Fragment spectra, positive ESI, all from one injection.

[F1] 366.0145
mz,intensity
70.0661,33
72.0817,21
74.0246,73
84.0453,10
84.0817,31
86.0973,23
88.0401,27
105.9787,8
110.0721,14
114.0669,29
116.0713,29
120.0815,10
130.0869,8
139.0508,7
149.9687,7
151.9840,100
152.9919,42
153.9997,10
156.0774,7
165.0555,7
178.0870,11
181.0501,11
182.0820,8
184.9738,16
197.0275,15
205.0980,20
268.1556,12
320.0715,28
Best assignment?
Ranked ion formulas (unconfirmed): C15H13ClN3O2S2+ (score 0.73, explains 88%). Under C15H13ClN3O2S2+: fragment formulas: 184.9738 C7H5O2S2+, 153.9997 C3H8NO2S2+, 151.9840 C3H6NO2S2+, 149.9687 C3H4NO2S2+, 139.0508 C6H7N2O2+, 120.0815 C8H10N+, 114.0669 C4H8N3O+, 110.0721 C5H8N3+, 105.9787 C2H4NS2+, 88.0401 C3H6NO2+, 84.0453 C4H6NO+, 74.0246 C2H4NO2+, 70.0661 C4H8N+. It comes off at 10.9 min.

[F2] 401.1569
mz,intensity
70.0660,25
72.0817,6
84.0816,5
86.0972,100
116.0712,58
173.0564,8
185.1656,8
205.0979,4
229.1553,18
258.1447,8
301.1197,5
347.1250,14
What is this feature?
Losses from the precursor: 3 H2O to 347.1250. Small ions: 173.0564 C6H9N2O4+, 116.0712 C5H10NO2+, 86.0972 C5H12N+, 84.0816 C5H10N+, 72.0817 C4H10N+, 70.0660 C4H8N+. It comes off at 10.9 min.

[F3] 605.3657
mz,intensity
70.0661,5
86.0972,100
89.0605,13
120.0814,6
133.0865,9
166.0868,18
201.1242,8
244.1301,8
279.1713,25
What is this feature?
Small ions: 133.0865 C6H13O3+, 120.0814 C8H10N+, 89.0605 C4H9O2+, 86.0972 C5H12N+. It comes off at 10.9 min.

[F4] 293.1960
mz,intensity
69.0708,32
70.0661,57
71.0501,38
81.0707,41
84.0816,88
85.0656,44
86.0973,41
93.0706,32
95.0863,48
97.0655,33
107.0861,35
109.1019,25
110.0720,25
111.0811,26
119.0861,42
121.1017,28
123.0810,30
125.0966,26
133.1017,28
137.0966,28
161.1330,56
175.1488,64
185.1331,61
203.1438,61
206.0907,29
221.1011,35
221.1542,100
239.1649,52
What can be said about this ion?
Losses from the precursor: 3 H2O to 239.1649. Small ions: 110.0720 C5H8N3+, 109.1019 C8H13+, 97.0655 C6H9O+, 95.0863 C7H11+, 93.0706 C7H9+, 86.0973 C5H12N+, 85.0656 C5H9O+, 84.0816 C5H10N+, 81.0707 C6H9+, 71.0501 C4H7O+, 70.0661 C4H8N+, 69.0708 C5H9+. It comes off at 10.9 min.

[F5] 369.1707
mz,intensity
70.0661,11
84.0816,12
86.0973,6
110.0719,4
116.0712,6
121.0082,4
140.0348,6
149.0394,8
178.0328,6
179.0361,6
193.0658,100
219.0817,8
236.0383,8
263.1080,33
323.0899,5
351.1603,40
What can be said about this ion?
Losses from the precursor: H2O to 351.1603. Small ions: 140.0348 C6H6NO3+, 116.0712 C5H10NO2+, 86.0973 C5H12N+, 84.0816 C5H10N+, 70.0661 C4H8N+. It comes off at 10.9 min.

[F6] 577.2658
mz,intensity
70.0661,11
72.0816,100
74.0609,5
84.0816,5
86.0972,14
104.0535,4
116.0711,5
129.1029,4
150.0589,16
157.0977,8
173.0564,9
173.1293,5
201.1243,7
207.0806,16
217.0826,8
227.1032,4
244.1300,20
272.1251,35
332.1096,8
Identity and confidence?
Ion C23H41N6O9S+, likely [M+H]+ of C23H40N6O9S; structure open. It comes off at 10.9 min.
Peak formulas, by exact mass: 70.0661 = C4H8N+; 72.0816 = C4H10N+; 74.0609 = C3H8NO+; 84.0816 = C5H10N+; 86.0972 = C5H12N+; 104.0535 = C4H10NS+; 116.0711 = C5H10NO2+; 129.1029 = C6H13N2O+; 150.0589 = C5H12NO2S+; 157.0977 = C7H13N2O2+; 173.0564 = C6H9N2O4+; 173.1293 = C8H17N2O2+; 201.1243 = C9H17N2O3+; 217.0826 = C8H13N2O5+; 227.1032 = C10H15N2O4+; 244.1300 = C10H18N3O4+; 272.1251 = C11H18N3O5+

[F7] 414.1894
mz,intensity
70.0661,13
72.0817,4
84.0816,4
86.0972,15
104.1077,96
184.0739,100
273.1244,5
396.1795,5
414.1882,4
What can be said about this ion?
A weak lead: LPC 8:1;O2, C16H32NO9P, [M+H]+. It comes off at 10.9 min.
Peak formulas, by exact mass: 70.0661 = C4H8N+; 72.0817 = C4H10N+; 84.0816 = C5H10N+; 86.0972 = C5H12N+; 104.1077 = C5H14NO+; 184.0739 = C5H15NO4P+; 396.1795 = C16H31NO8P+ loss of H2O; 414.1882 = C16H33NO9P+ precursor

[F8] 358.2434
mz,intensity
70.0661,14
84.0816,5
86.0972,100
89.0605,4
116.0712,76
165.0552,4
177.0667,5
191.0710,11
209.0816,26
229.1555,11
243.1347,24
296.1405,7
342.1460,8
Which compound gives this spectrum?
Small ions: 116.0712 C5H10NO2+, 86.0972 C5H12N+, 70.0661 C4H8N+. It comes off at 10.9 min.

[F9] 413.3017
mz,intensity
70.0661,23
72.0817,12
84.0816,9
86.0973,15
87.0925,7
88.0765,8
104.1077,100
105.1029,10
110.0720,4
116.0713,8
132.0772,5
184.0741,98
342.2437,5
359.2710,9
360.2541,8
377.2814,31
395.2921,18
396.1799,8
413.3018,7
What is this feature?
Losses from the precursor: H2O to 395.2921, 2 H2O to 377.2814. Small ions: 116.0713 C5H10NO2+, 105.1029 C4H13N2O+, 104.1077 C5H14NO+, 88.0765 C4H10NO+, 87.0925 C4H11N2+, 86.0973 C5H12N+, 84.0816 C5H10N+, 72.0817 C4H10N+, 70.0661 C4H8N+. It comes off at 10.9 min.

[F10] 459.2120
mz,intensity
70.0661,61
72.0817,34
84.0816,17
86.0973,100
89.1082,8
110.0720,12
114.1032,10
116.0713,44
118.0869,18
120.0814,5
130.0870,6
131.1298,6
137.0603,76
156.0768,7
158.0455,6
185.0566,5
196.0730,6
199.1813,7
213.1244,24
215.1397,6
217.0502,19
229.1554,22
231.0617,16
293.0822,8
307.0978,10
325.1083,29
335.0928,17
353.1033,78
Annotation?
Small ions: 131.1298 C5H15N4+, 130.0870 C6H12NO2+, 120.0814 C8H10N+, 118.0869 C5H12NO2+, 116.0713 C5H10NO2+, 114.1032 C5H12N3+, 110.0720 C5H8N3+, 89.1082 C4H13N2+, 86.0973 C5H12N+, 84.0816 C5H10N+, 72.0817 C4H10N+, 70.0661 C4H8N+. It comes off at 11.0 min.

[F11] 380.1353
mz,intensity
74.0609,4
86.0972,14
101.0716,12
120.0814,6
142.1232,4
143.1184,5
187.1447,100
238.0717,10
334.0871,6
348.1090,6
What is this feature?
Small ions: 120.0814 C8H10N+, 101.0716 C4H9N2O+, 86.0972 C5H12N+. It comes off at 11.0 min.

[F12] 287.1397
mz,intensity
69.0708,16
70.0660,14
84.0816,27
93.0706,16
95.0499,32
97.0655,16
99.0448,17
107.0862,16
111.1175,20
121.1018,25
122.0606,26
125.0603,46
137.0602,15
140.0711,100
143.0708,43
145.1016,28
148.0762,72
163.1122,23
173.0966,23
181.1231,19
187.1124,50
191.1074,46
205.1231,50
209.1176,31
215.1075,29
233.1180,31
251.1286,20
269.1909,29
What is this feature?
Ion C16H19N2O3+, likely [M+H]+ of C16H18N2O3; structure open. It comes off at 11.0 min.
Peak formulas, by exact mass: 69.0708 = C5H9+; 70.0660 = C4H8N+; 84.0816 = C5H10N+; 93.0706 = C7H9+; 95.0499 = C6H7O+; 97.0655 = C6H9O+; 99.0448 = C5H7O2+; 107.0862 = C8H11+; 111.1175 = C8H15+; 121.1018 = C9H13+; 122.0606 = C7H8NO+; 125.0603 = C7H9O2+; 137.0602 = C8H9O2+; 140.0711 = C7H10NO2+; 143.0708 = C7H11O3+; 145.1016 = C11H13+; 148.0762 = C9H10NO+; 163.1122 = C11H15O+; 173.0966 = C12H13O+; 187.1124 = C13H15O+; 191.1074 = C12H15O2+ loss of C4H4N2O; 205.1231 = C13H17O2+ loss of C3H2N2O; 209.1176 = C12H17O3+ loss of C4H2N2; 215.1075 = C14H15O2+ loss of C2H4N2O; 233.1180 = C14H17O3+ loss of C2H2N2

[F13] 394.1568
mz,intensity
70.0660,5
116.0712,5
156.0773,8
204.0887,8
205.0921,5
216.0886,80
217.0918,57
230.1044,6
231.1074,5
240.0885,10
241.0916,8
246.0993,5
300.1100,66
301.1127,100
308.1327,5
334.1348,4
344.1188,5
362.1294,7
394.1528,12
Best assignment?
Best ion formula, uncertain: C16H21N6O6+. The selected precursor is its M+1 isotope peak. It comes off at 11.0 min.

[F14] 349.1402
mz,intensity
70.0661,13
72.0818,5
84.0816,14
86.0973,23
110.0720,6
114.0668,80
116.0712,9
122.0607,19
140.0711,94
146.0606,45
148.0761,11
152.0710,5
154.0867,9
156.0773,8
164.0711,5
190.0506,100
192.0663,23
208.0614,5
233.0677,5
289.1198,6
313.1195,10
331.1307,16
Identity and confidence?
Ion C17H21N2O6+, likely [M+H]+ of C17H20N2O6; structure open. It comes off at 11.0 min.
Peak formulas, by exact mass: 70.0661 = C4H8N+; 72.0818 = C4H10N+; 84.0816 = C5H10N+; 86.0973 = C5H12N+; 122.0607 = C7H8NO+; 140.0711 = C7H10NO2+; 146.0606 = C9H8NO+; 148.0761 = C9H10NO+; 152.0710 = C8H10NO2+; 154.0867 = C8H12NO2+; 164.0711 = C9H10NO2+; 190.0506 = C10H8NO3+; 192.0663 = C10H10NO3+; 208.0614 = C10H10NO4+; 289.1198 = C15H17N2O4+ loss of C2H4O2; 313.1195 = C17H17N2O4+ loss of 2 H2O; 331.1307 = C17H19N2O5+ loss of H2O

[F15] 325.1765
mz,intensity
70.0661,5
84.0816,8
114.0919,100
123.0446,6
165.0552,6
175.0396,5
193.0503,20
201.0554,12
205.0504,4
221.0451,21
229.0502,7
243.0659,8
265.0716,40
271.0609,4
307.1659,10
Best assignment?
Best ion formula, uncertain: C16H25N2O5+. It comes off at 11.0 min.
Peak formulas, by exact mass: 70.0661 = C4H8N+; 84.0816 = C5H10N+; 114.0919 = C6H12NO+; 123.0446 = C7H7O2+; 165.0552 = C9H9O3+; 175.0396 = C10H7O3+; 193.0503 = C10H9O4+; 307.1659 = C16H23N2O4+ loss of H2O

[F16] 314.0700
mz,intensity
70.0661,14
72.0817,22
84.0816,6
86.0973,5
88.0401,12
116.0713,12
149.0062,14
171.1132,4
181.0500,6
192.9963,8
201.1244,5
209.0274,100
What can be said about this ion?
Ion C13H16NO6S+, likely [M+H]+ of C13H15NO6S; structure open. It comes off at 11.0 min.
Peak formulas, by exact mass: 70.0661 = C4H8N+; 72.0817 = C4H10N+; 84.0816 = C5H10N+; 86.0973 = C5H12N+; 88.0401 = C3H6NO2+; 116.0713 = C5H10NO2+; 149.0062 = C8H5OS+; 181.0500 = C9H9O4+; 192.9963 = C9H5O3S+; 209.0274 = C10H9O3S+

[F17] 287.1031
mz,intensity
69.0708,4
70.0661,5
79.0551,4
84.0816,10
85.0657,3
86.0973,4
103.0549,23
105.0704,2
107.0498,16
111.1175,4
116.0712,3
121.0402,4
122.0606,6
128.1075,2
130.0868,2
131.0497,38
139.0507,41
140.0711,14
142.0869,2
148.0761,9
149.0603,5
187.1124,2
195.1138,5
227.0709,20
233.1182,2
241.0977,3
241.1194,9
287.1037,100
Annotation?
Best ion formula, uncertain: C15H15N2O4+. This spectrum alone may not be enough to confirm it. It comes off at 11.0 min.
Peak formulas, by exact mass: 69.0708 = C5H9+; 70.0661 = C4H8N+; 79.0551 = C6H7+; 84.0816 = C5H10N+; 85.0657 = C5H9O+; 103.0549 = C8H7+; 105.0704 = C8H9+; 107.0498 = C7H7O+; 116.0712 = C5H10NO2+; 121.0402 = C6H5N2O+; 122.0606 = C7H8NO+; 131.0497 = C9H7O+; 139.0507 = C6H7N2O2+; 140.0711 = C7H10NO2+; 148.0761 = C9H10NO+; 149.0603 = C9H9O2+; 187.1124 = C13H15O+ loss of C2N2O3; 227.0709 = C14H11O3+ loss of CH4N2O; 241.0977 = C14H13N2O2+ loss of CH2O2; 287.1037 = C15H15N2O4+ precursor

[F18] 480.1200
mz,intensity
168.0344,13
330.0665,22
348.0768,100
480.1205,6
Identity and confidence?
Best ion formula, uncertain: C19H22N5O8S+. It comes off at 11.1 min.

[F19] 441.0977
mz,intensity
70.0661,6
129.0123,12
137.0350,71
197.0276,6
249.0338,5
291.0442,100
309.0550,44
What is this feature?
Losses from the precursor: C5H8O4 to 309.0550. Ranked ion formulas (unconfirmed): C18H21N2O9S+ (score 0.72, explains 98%). The first would be C18H20N2O9S as [M+H]+. Under C18H21N2O9S+: main product ions: 309.0550 C13H13N2O5S+, 291.0442 C13H11N2O4S+, 249.0338 C11H9N2O3S+, 197.0276 C9H9O3S+, 137.0350 C6H5N2O2+, 129.0123 C4H5N2OS+, 70.0661 C4H8N+. It comes off at 11.1 min.

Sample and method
Source given for the study: C57BL/6
Mass spectrometer: Q-Exactive
Study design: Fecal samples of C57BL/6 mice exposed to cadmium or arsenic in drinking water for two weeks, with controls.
Method: nanoLC Q-Exactive positive DDA
Study: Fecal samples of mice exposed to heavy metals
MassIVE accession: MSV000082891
